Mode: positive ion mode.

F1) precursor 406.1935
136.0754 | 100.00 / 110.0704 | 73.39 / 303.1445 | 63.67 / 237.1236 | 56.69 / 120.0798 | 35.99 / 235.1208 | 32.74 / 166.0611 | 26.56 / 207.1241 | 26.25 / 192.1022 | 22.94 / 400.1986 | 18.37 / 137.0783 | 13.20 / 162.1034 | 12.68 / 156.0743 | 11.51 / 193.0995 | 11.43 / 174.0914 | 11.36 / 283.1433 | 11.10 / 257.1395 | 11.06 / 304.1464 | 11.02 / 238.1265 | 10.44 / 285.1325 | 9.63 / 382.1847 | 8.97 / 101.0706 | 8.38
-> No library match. No formula scored well. Low-mass fragments fit 136.0754 C8H10NO+, 110.0704 C5H8N3+, 101.0706 C4H9N2O+. Often a marker: 136.0754 (tyrosine immonium), 110.0704 (histidine immonium); isomers are possible. tR 3.7 min.

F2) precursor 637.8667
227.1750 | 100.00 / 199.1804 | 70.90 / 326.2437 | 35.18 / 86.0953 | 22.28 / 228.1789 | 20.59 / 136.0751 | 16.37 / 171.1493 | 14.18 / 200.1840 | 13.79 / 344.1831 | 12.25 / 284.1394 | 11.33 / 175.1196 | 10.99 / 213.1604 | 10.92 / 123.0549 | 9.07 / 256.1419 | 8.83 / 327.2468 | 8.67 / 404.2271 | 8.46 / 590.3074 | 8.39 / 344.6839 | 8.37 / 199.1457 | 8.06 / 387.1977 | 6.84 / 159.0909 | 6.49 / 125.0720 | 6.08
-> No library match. No formula scored well. Low-mass fragments fit 159.0909 C10H11N2+, 136.0751 C8H10NO+, 123.0549 C6H7N2O+. Often a marker: 136.0751 (tyrosine immonium); isomers are possible. tR 4.0 min.

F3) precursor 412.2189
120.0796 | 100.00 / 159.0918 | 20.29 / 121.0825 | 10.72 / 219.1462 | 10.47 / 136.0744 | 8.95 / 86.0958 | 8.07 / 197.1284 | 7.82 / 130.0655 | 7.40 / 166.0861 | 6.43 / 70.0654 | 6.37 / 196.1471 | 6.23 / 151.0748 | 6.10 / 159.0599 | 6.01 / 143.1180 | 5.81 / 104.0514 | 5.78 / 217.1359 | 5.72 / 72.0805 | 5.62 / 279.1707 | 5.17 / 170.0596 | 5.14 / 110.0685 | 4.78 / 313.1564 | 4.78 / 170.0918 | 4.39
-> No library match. No formula scored well. Low-mass fragments fit 166.0861 C9H12NO2+, 86.0958 C5H12N+, 70.0654 C4H8N+. tR 3.7 min.

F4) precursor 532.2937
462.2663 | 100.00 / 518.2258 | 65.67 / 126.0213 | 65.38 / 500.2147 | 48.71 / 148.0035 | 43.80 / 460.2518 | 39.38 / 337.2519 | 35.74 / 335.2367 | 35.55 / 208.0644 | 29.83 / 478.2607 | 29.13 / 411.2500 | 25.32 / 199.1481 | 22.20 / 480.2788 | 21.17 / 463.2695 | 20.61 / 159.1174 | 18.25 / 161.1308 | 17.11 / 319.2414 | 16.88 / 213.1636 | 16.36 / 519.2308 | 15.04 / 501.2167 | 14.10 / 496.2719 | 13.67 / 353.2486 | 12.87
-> Composition C26H46NO8S+; not identified further. Another ion of the same compound would help confirm this. tR 4.1 min.

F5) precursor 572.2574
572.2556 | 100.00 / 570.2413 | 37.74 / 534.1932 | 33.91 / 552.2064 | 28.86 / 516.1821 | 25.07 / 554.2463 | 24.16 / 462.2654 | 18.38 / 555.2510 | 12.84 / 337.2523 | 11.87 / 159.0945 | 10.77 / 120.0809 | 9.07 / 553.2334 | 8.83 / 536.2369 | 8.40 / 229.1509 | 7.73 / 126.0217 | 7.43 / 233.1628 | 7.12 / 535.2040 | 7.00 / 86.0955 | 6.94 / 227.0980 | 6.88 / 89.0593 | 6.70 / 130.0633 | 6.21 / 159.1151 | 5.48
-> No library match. No formula scored well. Low-mass fragments fit 89.0593 C4H9O2+, 86.0955 C5H12N+. Often a marker: 89.0593 (polyethylene glycol unit), 86.0955 (leucine or isoleucine immonium); isomers are possible. tR 4.0 min.

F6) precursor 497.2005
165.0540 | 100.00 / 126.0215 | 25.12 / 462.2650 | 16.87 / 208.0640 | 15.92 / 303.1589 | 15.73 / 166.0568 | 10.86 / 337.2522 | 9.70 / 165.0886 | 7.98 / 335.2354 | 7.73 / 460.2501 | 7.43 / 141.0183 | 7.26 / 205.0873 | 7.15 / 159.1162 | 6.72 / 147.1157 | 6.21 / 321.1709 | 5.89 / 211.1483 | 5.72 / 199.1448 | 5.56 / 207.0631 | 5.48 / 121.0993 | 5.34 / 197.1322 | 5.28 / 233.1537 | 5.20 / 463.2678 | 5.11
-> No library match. No formula scored well. Low-mass fragments fit 159.1162 C12H15+, 147.1157 C11H15+, 141.0183 C6H5O4+. tR 4.2 min.

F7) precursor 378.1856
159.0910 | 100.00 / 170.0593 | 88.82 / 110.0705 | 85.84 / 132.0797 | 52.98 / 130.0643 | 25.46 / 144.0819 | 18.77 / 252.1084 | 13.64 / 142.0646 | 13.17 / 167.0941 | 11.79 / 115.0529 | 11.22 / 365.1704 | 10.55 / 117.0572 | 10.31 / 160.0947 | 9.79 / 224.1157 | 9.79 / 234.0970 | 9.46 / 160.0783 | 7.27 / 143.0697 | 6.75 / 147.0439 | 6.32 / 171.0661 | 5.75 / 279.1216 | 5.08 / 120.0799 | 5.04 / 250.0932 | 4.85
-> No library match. No formula scored well. Low-mass fragments fit 159.0910 C10H11N2+, 132.0797 C9H10N+, 110.0705 C5H8N3+. Often a marker: 159.0910 (tryptophan immonium), 110.0705 (histidine immonium); isomers are possible. tR 3.8 min.

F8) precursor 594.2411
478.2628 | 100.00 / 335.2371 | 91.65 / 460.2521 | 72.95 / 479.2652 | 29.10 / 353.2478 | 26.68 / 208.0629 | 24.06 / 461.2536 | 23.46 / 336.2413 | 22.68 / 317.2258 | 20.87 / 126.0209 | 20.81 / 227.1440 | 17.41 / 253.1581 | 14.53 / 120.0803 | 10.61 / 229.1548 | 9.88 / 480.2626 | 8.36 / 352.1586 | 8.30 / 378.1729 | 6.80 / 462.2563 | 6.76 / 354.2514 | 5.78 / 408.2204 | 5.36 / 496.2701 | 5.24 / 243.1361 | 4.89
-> Likely formula C26H43NO10S2 ([M+H]+, ion C26H44NO10S2+). Likely class: Steroids and steroid derivatives. tR 3.8 min.
Ranked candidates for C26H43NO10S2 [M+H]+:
  0.04 CC(CCC(=O)NCCS(=O)(=O)O)C1CCC2C3C(=O)CC4CC(OS(=O)(=O)O)CCC4(C)C3CC(O)C12C (in silico)
  0.03 CC(CCC(=O)NCCS(=O)(=O)O)C1CCC2C3C(OS(=O)(=O)O)CC4CC(=O)CCC4(C)C3CC(O)C12C (in silico)
  0.03 CC(CCC(=O)NCCS(=O)(=O)O)C1CCC2C3C(O)CC4CC(=O)CCC4(C)C3CC(OS(=O)(=O)O)C12C (in silico)
  0.90 none of these

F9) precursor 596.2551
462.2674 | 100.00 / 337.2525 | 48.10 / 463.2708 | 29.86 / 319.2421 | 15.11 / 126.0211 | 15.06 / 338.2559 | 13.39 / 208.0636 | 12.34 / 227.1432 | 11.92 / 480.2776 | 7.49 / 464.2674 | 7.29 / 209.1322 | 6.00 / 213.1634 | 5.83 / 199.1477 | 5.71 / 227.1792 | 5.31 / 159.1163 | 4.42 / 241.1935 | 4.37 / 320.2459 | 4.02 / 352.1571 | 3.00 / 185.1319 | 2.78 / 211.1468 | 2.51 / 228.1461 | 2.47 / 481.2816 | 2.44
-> [M+H]+ of C26H45NO10S2; a weak lead is 3-Sulfocholyltaurine, CC(CCC(=O)NCCS(=O)(=O)O)C1CCC2C3C(O)CC4CC(OS(=O)(=O)O)CCC4(C)C3CC(O)C12C or something close to it. Likely class: Steroids and steroid derivatives. tR 3.8 min.
Ranked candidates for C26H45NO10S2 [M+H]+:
  0.40 3-Sulfocholyltaurine, CC(CCC(=O)NCCS(=O)(=O)O)C1CCC2C3C(O)CC4CC(OS(=O)(=O)O)CCC4(C)C3CC(O)C12C
  0.13 CC(CCC(=O)NCCS(=O)(=O)O)C1CCC2C3C(OS(=O)(=O)O)CC4CC(O)CCC4(C)C3CC(O)C12C
  0.06 CC(CCC(=O)NCCS(=O)(=O)O)C1CCC2C3C(OS(=O)(=O)O)C(O)C4CC(O)CCC4(C)C3CCC12C
  0.41 none of these

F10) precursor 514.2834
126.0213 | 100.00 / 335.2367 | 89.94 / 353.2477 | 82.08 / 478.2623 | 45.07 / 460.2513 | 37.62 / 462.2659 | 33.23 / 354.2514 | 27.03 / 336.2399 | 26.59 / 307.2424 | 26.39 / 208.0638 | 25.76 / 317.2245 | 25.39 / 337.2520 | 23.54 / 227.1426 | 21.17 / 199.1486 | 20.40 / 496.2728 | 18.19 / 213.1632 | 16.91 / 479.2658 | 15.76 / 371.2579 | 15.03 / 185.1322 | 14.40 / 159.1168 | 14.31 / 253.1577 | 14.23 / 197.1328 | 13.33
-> [M+H]+ of C26H43NO7S; best candidate, uncertain: 7-oxo-taurodeoxycholate, CC(CCC(=O)NCCS(=O)(=O)O)C1CCC2C3C(=O)CC4CC(O)CCC4(C)C3CC(O)C12C. tR 4.1 min.
Ranked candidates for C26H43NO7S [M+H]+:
  0.69 7-oxo-taurodeoxycholate, CC(CCC(=O)NCCS(=O)(=O)O)C1CCC2C3C(=O)CC4CC(O)CCC4(C)C3CC(O)C12C
  0.31 none of these

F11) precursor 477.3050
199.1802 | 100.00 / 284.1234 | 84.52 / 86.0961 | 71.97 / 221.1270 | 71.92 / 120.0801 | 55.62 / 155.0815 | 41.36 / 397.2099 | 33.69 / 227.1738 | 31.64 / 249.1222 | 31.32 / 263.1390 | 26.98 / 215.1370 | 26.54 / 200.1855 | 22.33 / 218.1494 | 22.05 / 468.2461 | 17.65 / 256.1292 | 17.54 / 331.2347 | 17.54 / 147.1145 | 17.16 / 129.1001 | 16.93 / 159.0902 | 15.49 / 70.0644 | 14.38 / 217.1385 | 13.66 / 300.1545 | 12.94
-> Likely formula C23H42N4O5 ([M+Na]+, ion C23H42N4NaO5+). Likely class: Polypeptides. Another ion of the same compound would help confirm this. tR 3.7 min.

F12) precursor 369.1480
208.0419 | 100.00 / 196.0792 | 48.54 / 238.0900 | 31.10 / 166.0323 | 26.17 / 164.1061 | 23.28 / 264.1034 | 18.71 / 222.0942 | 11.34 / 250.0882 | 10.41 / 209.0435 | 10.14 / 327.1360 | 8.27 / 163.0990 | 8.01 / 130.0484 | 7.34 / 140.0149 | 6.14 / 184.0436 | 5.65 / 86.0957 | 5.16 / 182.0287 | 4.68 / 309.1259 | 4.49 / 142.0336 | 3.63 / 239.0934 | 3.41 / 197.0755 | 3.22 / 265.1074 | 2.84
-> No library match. No formula scored well. Low-mass fragments fit 164.1061 C10H14NO+, 86.0957 C5H12N+. tR 4.2 min.

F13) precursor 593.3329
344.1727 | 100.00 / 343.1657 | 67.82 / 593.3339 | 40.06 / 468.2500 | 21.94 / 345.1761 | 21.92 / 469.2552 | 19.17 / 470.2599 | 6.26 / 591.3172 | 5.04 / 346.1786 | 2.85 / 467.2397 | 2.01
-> Likely formula C33H44N4O6 ([M+H]+, ion C33H45N4O6+). tR 4.2 min.
Ranked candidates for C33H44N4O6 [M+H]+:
  0.16 CCC1=C(C)C(Cc2[nH]c(C=C3N=C(CC4NC(=O)C(C)C4CC)C(C)=C3CCC(=O)O)c(CCC(=O)O)c2C)NC1=O (in silico)
  0.84 none of these

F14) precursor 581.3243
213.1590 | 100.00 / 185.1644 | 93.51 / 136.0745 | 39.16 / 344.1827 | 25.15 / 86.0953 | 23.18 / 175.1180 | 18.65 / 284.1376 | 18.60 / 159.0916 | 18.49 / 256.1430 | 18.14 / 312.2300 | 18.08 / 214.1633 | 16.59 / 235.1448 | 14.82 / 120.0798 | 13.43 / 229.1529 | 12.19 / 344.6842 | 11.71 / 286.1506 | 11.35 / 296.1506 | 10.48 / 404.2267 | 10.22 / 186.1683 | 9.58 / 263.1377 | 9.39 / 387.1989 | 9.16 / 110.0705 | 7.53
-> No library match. No formula scored well. Low-mass fragments fit 159.0916 C10H11N2+, 110.0705 C5H8N3+. Often a marker: 159.0916 (tryptophan immonium); isomers are possible. tR 3.7 min.

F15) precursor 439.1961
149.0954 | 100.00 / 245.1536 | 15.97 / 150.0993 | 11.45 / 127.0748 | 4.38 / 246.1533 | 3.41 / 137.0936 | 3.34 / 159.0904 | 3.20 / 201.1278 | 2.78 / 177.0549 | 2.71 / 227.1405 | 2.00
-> Tentative composition C22H31O9+. tR 4.2 min.

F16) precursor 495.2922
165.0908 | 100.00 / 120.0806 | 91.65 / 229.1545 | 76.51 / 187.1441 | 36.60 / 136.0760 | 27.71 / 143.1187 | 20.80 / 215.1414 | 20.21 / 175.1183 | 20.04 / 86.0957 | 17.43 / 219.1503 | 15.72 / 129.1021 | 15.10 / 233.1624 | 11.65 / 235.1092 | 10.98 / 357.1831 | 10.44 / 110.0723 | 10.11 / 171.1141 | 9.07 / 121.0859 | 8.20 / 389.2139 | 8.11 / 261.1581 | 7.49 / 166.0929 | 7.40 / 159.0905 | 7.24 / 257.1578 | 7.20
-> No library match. No formula scored well. Low-mass fragments fit 165.0908 C10H13O2+, 129.1021 C6H13N2O+, 86.0957 C5H12N+. Often a marker: 86.0957 (leucine or isoleucine immonium); isomers are possible. tR 3.7 min.

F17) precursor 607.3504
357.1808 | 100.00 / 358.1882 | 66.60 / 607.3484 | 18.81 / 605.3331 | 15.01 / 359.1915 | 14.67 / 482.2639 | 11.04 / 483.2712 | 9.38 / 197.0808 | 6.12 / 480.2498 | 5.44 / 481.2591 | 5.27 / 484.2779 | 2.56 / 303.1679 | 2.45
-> Assigned ions: 483.2712 C29H39O6+, 482.2639 C27H36N3O5+, 357.1808 C20H25N2O4+. Tentative composition C34H47N4O6+. tR 4.5 min.
Ranked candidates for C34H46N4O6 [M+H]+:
  0.14 CCC1=C(C)C(Cc2[nH]c(C=C3N=C(CC4NC(=O)C(C)C4CC)C(C)=C3CCC(=O)O)c(CCC(=O)OC)c2C)NC1=O (in silico)
  0.03 CCC1=C(C)C(Cc2[nH]c(C=C3N=C(CC4NC(=O)C(C)C4CC)C(C)=C3CCC(=O)OC)c(CCC(=O)O)c2C)NC1=O (in silico)
  0.83 none of these

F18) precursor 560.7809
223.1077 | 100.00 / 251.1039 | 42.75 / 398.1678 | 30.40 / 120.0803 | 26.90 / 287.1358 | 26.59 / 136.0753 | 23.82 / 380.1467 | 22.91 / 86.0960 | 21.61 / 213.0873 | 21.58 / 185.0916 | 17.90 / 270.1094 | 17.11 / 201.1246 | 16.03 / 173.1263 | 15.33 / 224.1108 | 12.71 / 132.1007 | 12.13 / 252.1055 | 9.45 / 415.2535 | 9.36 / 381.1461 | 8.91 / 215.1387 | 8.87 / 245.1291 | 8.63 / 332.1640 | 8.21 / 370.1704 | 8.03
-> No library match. No formula scored well. Low-mass fragments fit 136.0753 C8H10NO+, 86.0960 C5H12N+. Often a marker: 136.0753 (tyrosine immonium), 86.0960 (leucine or isoleucine immonium); isomers are possible. tR 3.8 min.

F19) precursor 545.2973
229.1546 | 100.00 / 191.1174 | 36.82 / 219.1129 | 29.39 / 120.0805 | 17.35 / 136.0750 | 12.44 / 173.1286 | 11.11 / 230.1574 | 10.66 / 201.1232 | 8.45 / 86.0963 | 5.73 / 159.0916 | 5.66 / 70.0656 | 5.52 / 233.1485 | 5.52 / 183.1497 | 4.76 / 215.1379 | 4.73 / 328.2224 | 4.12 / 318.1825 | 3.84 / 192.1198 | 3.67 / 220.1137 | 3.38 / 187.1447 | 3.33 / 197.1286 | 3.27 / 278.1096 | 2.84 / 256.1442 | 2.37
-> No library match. No formula scored well. Low-mass fragments fit 159.0916 C10H11N2+, 136.0750 C8H10NO+, 86.0963 C5H12N+. tR 3.8 min.

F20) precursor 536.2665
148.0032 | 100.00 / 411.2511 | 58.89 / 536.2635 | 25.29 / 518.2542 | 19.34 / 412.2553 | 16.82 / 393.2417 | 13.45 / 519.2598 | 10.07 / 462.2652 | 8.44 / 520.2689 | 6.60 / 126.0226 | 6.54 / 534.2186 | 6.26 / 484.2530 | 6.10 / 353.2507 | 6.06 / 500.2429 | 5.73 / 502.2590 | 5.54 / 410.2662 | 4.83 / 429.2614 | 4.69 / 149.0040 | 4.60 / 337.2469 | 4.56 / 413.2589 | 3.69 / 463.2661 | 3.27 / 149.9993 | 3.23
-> Fragments: 518.2542 C26H41NNaO6S+, 411.2511 C21H40NaO4S+, 393.2417 C21H38NaO3S+. [M+Na]+ of C26H43NO7S; a weak lead is CC(CCC(=O)NCCS(=O)(=O)O)C1CCC2C3C(O)CC4CC(O)CCC4(C)C3CC(=O)C12C or something close to it. tR 4.1 min.

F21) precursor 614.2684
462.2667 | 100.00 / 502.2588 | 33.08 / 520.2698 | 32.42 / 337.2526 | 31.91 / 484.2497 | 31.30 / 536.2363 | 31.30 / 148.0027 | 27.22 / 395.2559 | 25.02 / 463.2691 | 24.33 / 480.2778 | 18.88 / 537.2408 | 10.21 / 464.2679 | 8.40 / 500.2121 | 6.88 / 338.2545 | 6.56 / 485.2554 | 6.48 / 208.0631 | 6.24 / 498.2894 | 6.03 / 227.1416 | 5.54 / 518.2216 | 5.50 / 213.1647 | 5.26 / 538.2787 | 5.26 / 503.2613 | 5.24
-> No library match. Tentative formulas, best first: C35H40N3O5S+, score 0.10. tR 3.9 min.

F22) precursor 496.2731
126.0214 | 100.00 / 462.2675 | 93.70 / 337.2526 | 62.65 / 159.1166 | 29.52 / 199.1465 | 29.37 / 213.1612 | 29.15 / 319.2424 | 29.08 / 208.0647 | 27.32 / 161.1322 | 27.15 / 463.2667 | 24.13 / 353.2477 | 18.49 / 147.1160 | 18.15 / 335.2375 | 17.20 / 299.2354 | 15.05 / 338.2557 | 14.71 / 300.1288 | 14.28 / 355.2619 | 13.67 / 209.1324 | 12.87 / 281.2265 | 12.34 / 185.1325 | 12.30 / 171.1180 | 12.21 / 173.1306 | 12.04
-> Likely CC(CCC(=O)NCCS(=O)(=O)O)C1CCC2C3C(O)CC4CC(O)CCC4(C)C3CC(=O)C12C or a close isomer (C26H43NO7S, [M+H-H2O]+). tR 4.1 min.

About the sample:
Species: Mus musculus
Instrument: impact
This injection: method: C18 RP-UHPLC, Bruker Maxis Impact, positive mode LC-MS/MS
